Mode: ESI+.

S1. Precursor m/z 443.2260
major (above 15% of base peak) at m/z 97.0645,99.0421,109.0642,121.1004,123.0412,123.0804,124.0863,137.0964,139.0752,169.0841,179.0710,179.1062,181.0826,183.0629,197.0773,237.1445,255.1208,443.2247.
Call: Tentative composition C20H36NaO9+. A better scan would help confirm this. Estimated probability 0.70. Eluted at 11.2 min.
Peak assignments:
97.0645 = C6H9O+
109.0642 = C7H9O+
121.1004 = C9H13+
137.0964 = C9H13O+
139.0752 = C8H11O2+
179.0710 = C10H11O3+
179.1062 = C11H15O2+
237.1445 = C12H22NaO3+
443.2247 = precursor

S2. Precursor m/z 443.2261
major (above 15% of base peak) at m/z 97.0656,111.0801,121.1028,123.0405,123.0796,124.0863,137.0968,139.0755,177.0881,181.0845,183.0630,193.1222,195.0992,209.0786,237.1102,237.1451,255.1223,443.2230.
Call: Tentative composition C20H36NaO9+. A better scan would help confirm this. Estimated probability 0.65. Eluted at 10.7 min.
Peak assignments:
97.0656 = C6H9O+
111.0801 = C7H11O+
137.0968 = C9H13O+
139.0755 = C8H11O2+
177.0881 = C9H14NaO2+
193.1222 = C12H17O2+
443.2230 = precursor

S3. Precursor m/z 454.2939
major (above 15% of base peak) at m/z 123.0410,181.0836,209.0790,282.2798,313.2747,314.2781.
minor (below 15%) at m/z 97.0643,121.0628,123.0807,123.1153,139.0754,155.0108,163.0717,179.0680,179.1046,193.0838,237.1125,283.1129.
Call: Tentatively the lipid LPE 16:0 (C21H44NO7P, [M+H]+). Estimated probability 0.56. Eluted at 6.9 min.
Peak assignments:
97.0643 = C6H9O+
121.0628 = C8H9O+
123.1153 = C9H15+
139.0754 = C8H11O2+
179.0680 = C10H11O3+
179.1046 = C11H15O2+
193.0838 = C11H13O3+
282.2798 = C18H36NO+
313.2747 = C19H37O3+

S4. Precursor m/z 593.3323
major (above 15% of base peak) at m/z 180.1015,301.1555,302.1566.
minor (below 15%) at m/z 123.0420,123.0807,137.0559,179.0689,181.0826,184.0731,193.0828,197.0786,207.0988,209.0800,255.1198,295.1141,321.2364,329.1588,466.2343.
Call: Likely formula C33H44N4O6 ([M+H]+, ion C33H45N4O6+). Class: Tetrapyrroles and derivatives. A better scan would help confirm this. Estimated probability 0.91. Eluted at 7.2 min.
Peak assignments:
179.0689 = C10H11O3+
180.1015 = C10H14NO2+
193.0828 = C6H13N2O5+
321.2364 = C15H33N2O5+
329.1588 = C17H21N4O3+
Possible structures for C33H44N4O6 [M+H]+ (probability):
CCC1=C(C)C(Cc2[nH]c(Cc3[nH]c(CC4NC(=O)C(C)C4CC)c(C)c3CCC(=O)O)c(CCC(=O)O)c2C)=NC1=O 30%
CCC1=C(C)C(Cc2[nH]c(Cc3[nH]c(CC4NC(=O)C(CC)=C4C)c(C)c3CCC(=O)O)c(CCC(=O)O)c2C)NC1=O 5%
not listed 65%

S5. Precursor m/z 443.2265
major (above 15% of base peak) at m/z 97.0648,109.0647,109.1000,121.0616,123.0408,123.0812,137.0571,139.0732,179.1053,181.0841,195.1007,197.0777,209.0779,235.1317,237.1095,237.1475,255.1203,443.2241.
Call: Tentative composition C20H36NaO9+. A better scan would help confirm this. Estimated probability 0.71. Eluted at 10.2 min.
Peak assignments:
97.0648 = C6H9O+
109.0647 = C7H9O+
121.0616 = C6H10NaO+
443.2241 = precursor

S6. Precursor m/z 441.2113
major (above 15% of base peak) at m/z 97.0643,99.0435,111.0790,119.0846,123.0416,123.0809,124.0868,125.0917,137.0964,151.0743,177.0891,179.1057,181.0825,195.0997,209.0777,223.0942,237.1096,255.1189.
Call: Tentative composition C20H34NaO9+. A better scan would help confirm this. Estimated probability 0.64. Eluted at 11.4 min.
Peak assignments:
97.0643 = C6H9O+
99.0435 = C5H7O2+
137.0964 = C9H13O+

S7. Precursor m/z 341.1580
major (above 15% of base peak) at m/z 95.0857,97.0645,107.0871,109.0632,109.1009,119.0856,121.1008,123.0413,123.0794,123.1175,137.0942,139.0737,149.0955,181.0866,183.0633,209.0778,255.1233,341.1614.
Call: Likely formula C15H26O7 ([M+Na]+, ion C15H26NaO7+). A better scan would help confirm this. Estimated probability 0.70. Eluted at 10.2 min.
Peak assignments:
95.0857 = C7H11+
97.0645 = C6H9O+
109.1009 = C8H13+
119.0856 = C9H11+
121.1008 = C9H13+
123.1175 = C9H15+
149.0955 = C10H13O+

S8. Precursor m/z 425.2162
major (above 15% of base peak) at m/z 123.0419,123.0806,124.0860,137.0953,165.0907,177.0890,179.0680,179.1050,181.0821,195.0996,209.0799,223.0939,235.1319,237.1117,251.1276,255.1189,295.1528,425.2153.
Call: Likely formula C20H34O8 ([M+Na]+, ion C20H34NaO8+). A better scan would help confirm this. Estimated probability 0.84. Eluted at 10.1 min.
Peak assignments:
137.0953 = C9H13O+
165.0907 = C10H13O2+
251.1276 = C14H19O4+
425.2153 = precursor

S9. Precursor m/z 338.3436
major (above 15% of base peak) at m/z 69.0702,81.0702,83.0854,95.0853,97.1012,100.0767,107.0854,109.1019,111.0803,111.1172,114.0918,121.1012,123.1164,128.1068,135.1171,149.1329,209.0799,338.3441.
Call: Tentatively the lipid FA 22:1 amide (C22H43NO, [M+H]+). Estimated probability 0.50. Eluted at 9.7 min.
Peak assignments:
69.0702 = C5H9+
81.0702 = C6H9+
83.0854 = C6H11+
95.0853 = C7H11+
97.1012 = C7H13+
100.0767 = C5H10NO+
107.0854 = C8H11+
109.1019 = C8H13+
111.0803 = C7H11O+
111.1172 = C8H15+
114.0918 = C6H12NO+
121.1012 = C9H13+
123.1164 = C9H15+
128.1068 = C7H14NO+
135.1171 = C10H15+
149.1329 = C11H17+
338.3441 = precursor

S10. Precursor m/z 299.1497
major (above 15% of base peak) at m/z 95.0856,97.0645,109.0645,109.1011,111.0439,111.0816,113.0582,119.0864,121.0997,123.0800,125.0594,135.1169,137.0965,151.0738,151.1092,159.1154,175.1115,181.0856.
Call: Tentative composition C15H23O6+. Estimated probability 0.75. Eluted at 10.9 min.
Peak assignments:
95.0856 = C7H11+
97.0645 = C6H9O+
109.0645 = C7H9O+
109.1011 = C8H13+
111.0439 = C6H7O2+
111.0816 = C7H11O+
113.0582 = C6H9O2+
119.0864 = C9H11+
121.0997 = C9H13+
125.0594 = C7H9O2+
135.1169 = C10H15+
137.0965 = C9H13O+
151.0738 = C9H11O2+
159.1154 = C12H15+
175.1115 = C12H15O+

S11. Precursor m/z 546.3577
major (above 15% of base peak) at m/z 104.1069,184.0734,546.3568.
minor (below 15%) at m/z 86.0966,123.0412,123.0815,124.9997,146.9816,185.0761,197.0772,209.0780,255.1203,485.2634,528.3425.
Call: Probably LPC 20:3, C28H52NO7P, as [M+H]+. Estimated probability 0.71. Eluted at 7.1 min.
Peak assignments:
86.0966 = C5H12N+
104.1069 = C5H14NO+
528.3425 = C28H51NO6P+ (H2O lost)
546.3568 = precursor

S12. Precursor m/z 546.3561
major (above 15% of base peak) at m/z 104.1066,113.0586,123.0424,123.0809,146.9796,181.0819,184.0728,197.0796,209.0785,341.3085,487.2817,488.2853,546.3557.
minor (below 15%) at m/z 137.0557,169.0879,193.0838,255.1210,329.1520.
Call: Tentatively the lipid LPC 18:0 (C26H54NO7P, [M+Na]+). Estimated probability 0.58. Eluted at 7.7 min.
Peak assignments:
104.1066 = C5H14NO+
487.2817 = C23H45NaO7P+ (C3H9N lost)
546.3557 = precursor

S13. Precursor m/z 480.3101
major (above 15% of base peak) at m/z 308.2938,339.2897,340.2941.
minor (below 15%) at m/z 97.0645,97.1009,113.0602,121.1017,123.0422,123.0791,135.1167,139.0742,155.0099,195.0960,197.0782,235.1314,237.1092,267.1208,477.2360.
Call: Likely formula C23H46NO7P ([M+H]+, ion C23H47NO7P+). Class: Glycerophospholipids. Estimated probability 0.99. Eluted at 7.1 min.
Peak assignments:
97.0645 = C6H9O+
97.1009 = C7H13+
113.0602 = C6H9O2+
121.1017 = C9H13+
135.1167 = C10H15+
139.0742 = C8H11O2+
155.0099 = C3H8O5P+
235.1314 = C14H19O3+
308.2938 = C20H38NO+
339.2897 = C21H39O3+

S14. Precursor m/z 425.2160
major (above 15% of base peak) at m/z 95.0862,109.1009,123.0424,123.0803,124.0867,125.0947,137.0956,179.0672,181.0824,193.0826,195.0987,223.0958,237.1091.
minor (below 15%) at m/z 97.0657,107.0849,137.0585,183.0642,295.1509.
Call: Likely formula C20H34O8 ([M+Na]+, ion C20H34NaO8+). A better scan would help confirm this. Estimated probability 0.74. Eluted at 11.1 min.
Peak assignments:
95.0862 = C7H11+
97.0657 = C6H9O+
107.0849 = C8H11+
109.1009 = C8H13+
137.0956 = C9H13O+
179.0672 = C8H12NaO3+
193.0826 = C9H14NaO3+

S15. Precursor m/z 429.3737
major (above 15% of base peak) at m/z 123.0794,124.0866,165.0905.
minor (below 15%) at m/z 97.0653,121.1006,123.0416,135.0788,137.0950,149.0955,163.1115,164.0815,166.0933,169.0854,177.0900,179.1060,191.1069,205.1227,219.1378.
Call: Tentative composition C29H49O2+. Class: Prenol lipids. Estimated probability 0.80. Eluted at 11.1 min.
Peak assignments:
97.0653 = C6H9O+
121.1006 = C9H13+
135.0788 = C9H11O+
137.0950 = C9H13O+
149.0955 = C10H13O+
163.1115 = C11H15O+
165.0905 = C10H13O2+
177.0900 = C11H13O2+
179.1060 = C11H15O2+
191.1069 = C12H15O2+
205.1227 = C13H17O2+
219.1378 = C14H19O2+
Possible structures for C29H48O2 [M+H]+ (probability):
Cc1c(C)c2c(c(C)c1O)CCC(C)(CCCC(C)C=CCC(C)CCCC(C)C)O2 30%
Cc1c(C)c2c(c(C)c1O)CCC(C)(CCCC(C)CCCC(C)CCC1CC1C)O2 3%
not listed 67%

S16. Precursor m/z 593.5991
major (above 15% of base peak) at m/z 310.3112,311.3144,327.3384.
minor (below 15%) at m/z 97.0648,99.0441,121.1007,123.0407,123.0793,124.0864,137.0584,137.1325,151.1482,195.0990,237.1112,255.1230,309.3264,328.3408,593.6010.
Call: [M+H]+ of C38H76N2O2; a weak lead is CCCCCCCCCCCCCCCCCC(=O)NCCNC(=O)CCCCCCCCCCCCCCCCC or something close to it. Estimated probability 0.67. Eluted at 11.5 min.
Peak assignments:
97.0648 = C6H9O+
99.0441 = C5H7O2+
121.1007 = C9H13+
309.3264 = C20H41N2+
310.3112 = C20H40NO+
327.3384 = C20H43N2O+
593.6010 = precursor
Possible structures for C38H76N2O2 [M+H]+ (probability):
CCCCCCCCCCCCCCCCCC(=O)NCCNC(=O)CCCCCCCCCCCCCCCCC 67%
N-(2-aminoethyl)-N-octadecanoyloctadecanamide, CCCCCCCCCCCCCCCCCC(=O)N(CCN)C(=O)CCCCCCCCCCCCCCCCC 3%
CC(C)CCCCCCCCCCCCCCC(=O)NCCNC(=O)CCCCCCCCCCCCCCC(C)C 3%
not listed 27%

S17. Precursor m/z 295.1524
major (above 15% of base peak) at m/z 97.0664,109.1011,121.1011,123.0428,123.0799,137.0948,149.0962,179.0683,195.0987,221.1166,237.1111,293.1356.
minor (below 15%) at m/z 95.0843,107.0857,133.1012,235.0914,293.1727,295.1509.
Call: Tentative composition C14H24NaO5+. A better scan would help confirm this. Estimated probability 0.70. Eluted at 10.0 min.
Peak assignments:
107.0857 = C8H11+
109.1011 = C8H13+
121.1011 = C9H13+
133.1012 = C10H13+
149.0962 = C10H13O+
179.0683 = C8H12NaO3+
235.0914 = C11H16NaO4+ (C3H8O lost)
295.1509 = precursor
Possible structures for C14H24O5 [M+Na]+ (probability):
1,2-bis[(4S)-2,2-dimethyl-1,3-dioxolan-4-yl]but-3-en-2-ol, C=CC(O)(CC1COC(C)(C)O1)C1COC(C)(C)O1 10%
not listed 90%

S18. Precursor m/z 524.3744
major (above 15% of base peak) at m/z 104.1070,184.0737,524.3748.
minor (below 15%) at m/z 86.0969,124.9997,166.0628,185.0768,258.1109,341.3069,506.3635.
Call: Composition C26H55NO7P+; not identified further. Class: Glycerophospholipids. A better scan would help confirm this. Estimated probability 0.93. Eluted at 7.7 min.
Peak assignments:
86.0969 = C5H12N+
104.1070 = C5H14NO+
124.9997 = C2H6O4P+
524.3748 = precursor

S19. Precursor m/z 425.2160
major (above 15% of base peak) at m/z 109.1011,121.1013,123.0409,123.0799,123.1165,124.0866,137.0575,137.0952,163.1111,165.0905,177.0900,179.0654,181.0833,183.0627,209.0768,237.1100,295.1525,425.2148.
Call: Likely formula C20H34O8 ([M+Na]+, ion C20H34NaO8+). A better scan would help confirm this. Estimated probability 0.70. Eluted at 10.7 min.
Peak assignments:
109.1011 = C8H13+
121.1013 = C9H13+
123.1165 = C9H15+
137.0952 = C9H13O+
163.1111 = C11H15O+
165.0905 = C10H13O2+
179.0654 = C8H12NaO3+
425.2148 = precursor

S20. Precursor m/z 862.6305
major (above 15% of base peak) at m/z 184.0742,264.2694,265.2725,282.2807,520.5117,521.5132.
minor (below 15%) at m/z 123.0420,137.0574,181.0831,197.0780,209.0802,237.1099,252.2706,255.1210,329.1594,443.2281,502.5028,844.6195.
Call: Likely formula C46H87NO13 ([M+H]+, ion C46H88NO13+). Class: Sphingolipids. Estimated probability 0.98. Eluted at 10.0 min.
Peak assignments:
184.0742 = C12H10NO+
252.2706 = C17H34N+
264.2694 = C18H34N+
282.2807 = C18H36NO+
329.1594 = C16H25O7+
443.2281 = C22H35O9+
520.5117 = C34H66NO2+
844.6195 = C46H86NO12+ (H2O lost)

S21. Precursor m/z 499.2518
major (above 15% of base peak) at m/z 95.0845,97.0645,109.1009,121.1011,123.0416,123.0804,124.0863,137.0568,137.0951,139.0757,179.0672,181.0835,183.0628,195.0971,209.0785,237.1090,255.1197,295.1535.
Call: Tentative composition C23H40NaO10+. Estimated probability 0.56. Eluted at 11.4 min.
Peak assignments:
97.0645 = C6H9O+
109.1009 = C8H13+
121.1011 = C9H13+
137.0951 = C9H13O+
139.0757 = C8H11O2+
179.0672 = C8H12NaO3+

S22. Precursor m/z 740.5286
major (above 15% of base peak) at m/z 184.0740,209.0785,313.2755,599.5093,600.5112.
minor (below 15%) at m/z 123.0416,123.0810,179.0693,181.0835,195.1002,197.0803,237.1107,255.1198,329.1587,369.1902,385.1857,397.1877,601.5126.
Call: Composition C41H75NO8P+; not identified further. Class: Glycerophospholipids. Estimated probability 1.00. Eluted at 9.3 min.
Peak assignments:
179.0693 = C10H11O3+

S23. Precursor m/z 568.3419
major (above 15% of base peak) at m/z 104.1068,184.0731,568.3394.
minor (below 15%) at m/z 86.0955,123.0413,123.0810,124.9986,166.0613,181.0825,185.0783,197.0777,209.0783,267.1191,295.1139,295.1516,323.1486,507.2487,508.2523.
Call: Probably LPC 22:6, C30H50NO7P, as [M+H]+. Estimated probability 0.72. Eluted at 6.8 min.
Peak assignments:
86.0955 = C5H12N+
104.1068 = C5H14NO+
124.9986 = C2H6O4P+
568.3394 = precursor

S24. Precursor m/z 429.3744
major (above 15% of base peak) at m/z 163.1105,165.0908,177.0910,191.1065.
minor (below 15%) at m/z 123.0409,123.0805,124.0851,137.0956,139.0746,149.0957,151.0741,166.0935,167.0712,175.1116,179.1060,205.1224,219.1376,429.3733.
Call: Tentative composition C29H49O2+. A better scan would help confirm this. Estimated probability 0.85. Eluted at 10.5 min.
Peak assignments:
137.0956 = C9H13O+
139.0746 = C8H11O2+
149.0957 = C10H13O+
151.0741 = C9H11O2+
163.1105 = C11H15O+
165.0908 = C10H13O2+
175.1116 = C12H15O+
177.0910 = C11H13O2+
179.1060 = C11H15O2+
191.1065 = C12H15O2+
205.1224 = C13H17O2+
219.1376 = C14H19O2+
429.3733 = precursor

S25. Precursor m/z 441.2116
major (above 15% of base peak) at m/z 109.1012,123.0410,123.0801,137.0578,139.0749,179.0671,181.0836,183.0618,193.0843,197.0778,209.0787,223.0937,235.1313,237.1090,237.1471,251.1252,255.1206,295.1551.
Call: Likely formula C20H34O9 ([M+Na]+, ion C20H34NaO9+). A better scan would help confirm this. Estimated probability 0.74. Eluted at 10.1 min.
Peak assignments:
109.1012 = C8H13+
139.0749 = C8H11O2+
179.0671 = C8H12NaO3+
183.0618 = C7H12NaO4+
295.1551 = C16H23O5+

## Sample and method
Species named by the depositors: Homo sapiens
Acquired on: maXis
Extract: ethanol
Method: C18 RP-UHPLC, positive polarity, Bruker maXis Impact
Title: CIAO C18-LC-MS/MS Positive Polarity
